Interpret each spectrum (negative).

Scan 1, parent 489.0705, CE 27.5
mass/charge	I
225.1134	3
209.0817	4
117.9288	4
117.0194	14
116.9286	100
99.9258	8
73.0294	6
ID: Low-mass fragments fit 117.0194 C4H5O4-, 73.0294 C3H5O2-.

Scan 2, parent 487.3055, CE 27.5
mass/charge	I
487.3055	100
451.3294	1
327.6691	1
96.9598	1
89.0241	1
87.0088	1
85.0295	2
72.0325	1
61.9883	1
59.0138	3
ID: Neutral losses: HCl to 451.3294. Low-mass fragments fit 89.0241 C3H5O3-, 87.0088 C3H3O3-, 85.0295 C4H5O2-, 59.0138 C2H3O2-. Possible markers: 89.0241 (lactate).

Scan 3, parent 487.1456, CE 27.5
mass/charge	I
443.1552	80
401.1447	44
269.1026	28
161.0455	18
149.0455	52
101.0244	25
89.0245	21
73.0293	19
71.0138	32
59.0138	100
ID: Tentative composition C21H27O13-. (p = 0.81).
Fragment ions: 59.0138 C2H3O2- | 71.0138 C3H3O2- | 73.0293 C3H5O2- | 89.0245 C3H5O3- | 101.0244 C4H5O3- | 149.0455 C5H9O5- | 161.0455 C6H9O5- | 269.1026 C13H17O6- | 443.1552 C20H27O11- (CO2 lost)

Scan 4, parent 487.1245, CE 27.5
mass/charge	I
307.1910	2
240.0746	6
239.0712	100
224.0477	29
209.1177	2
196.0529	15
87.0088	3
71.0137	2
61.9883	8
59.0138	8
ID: Likely formula C24H24O11 ([M-H]-, ion C24H23O11-). (p = 0.75).
Fragment ions: 59.0138 C2H3O2- | 196.0529 C13H8O2-• | 224.0477 C14H8O3-• | 239.0712 C15H11O3-

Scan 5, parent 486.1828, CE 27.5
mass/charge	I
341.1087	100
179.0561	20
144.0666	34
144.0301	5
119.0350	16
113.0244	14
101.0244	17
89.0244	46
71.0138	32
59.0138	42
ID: Tentative composition C18H32NO14-. (p = 0.51).
Fragment ions: 59.0138 C2H3O2- | 71.0138 C3H3O2- | 89.0244 C3H5O3- | 101.0244 C4H5O3- | 113.0244 C5H5O3- | 119.0350 C4H7O4- | 144.0301 C5H6NO4- | 144.0666 C6H10NO3- | 179.0561 C6H11O6- | 341.1087 C12H21O11-

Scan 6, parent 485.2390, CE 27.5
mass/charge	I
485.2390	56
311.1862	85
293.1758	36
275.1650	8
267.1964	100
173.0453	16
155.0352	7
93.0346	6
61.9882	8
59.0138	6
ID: Tentative composition C24H37O10-. (p = 0.59).
Fragment ions: 59.0138 C2H3O2- | 93.0346 C6H5O- | 155.0352 C7H7O4- | 173.0453 C7H9O5- | 267.1964 C16H27O3- | 275.1650 C17H23O3- | 293.1758 C17H25O4- | 311.1862 C17H27O5- | 485.2390 C24H37O10- precursor

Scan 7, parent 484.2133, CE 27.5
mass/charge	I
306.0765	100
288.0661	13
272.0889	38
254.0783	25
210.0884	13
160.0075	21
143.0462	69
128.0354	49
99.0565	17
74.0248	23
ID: Tentative composition C22H34N3O7S-. Likely class: Carboxylic acids and derivatives. (p = 0.77).
Fragment ions: 74.0248 C2H4NO2- | 99.0565 C4H7N2O- | 128.0354 C5H6NO3- | 143.0462 C5H7N2O3- | 160.0075 C5H6NO3S- | 210.0884 C9H12N3O3- | 254.0783 C10H12N3O5- | 272.0889 C10H14N3O6- | 288.0661 C10H14N3O5S- | 306.0765 C10H16N3O6S-

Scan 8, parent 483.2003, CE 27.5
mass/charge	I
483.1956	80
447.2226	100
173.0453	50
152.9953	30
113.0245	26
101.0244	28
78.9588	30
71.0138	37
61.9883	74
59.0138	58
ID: Low-mass fragments fit 113.0245 C5H5O3-, 101.0244 C4H5O3-, 71.0138 C3H3O2-, 59.0138 C2H3O2-. Possible markers: 113.0245 (hexuronic acid or hexose fragment).

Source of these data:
Source given for the study: Biancaea decapetala
Acquired on: Q Exactive
Title: Reference metabolome of Biancaea decapetala, several tissues, redundant spectra removed
